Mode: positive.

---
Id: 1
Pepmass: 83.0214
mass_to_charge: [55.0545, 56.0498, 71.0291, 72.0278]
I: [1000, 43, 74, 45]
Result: CH4N2NaO+; most likely CH4N2O as [M+Na]+. No structure assigned. tR 6.4 min.

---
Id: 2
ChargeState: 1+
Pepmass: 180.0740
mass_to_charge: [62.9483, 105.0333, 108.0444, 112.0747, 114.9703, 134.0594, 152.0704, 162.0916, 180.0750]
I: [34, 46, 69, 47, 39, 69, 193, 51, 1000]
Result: Tentative composition C6H11N3NaO2+. Another ion of the same compound would help confirm this. tR 6.4 min.

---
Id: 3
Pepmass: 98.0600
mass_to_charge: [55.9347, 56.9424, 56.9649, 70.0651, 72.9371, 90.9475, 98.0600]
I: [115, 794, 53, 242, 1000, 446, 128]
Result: The ion is C5H8NO+. Some main peaks are unassigned, so the spectrum may be mixed. tR 6.5 min.

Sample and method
Source: Homo sapiens
Sample metadata: method: LC-MS/MS positive, data-dependent MS2 setting IE2; material: plasma
Dataset: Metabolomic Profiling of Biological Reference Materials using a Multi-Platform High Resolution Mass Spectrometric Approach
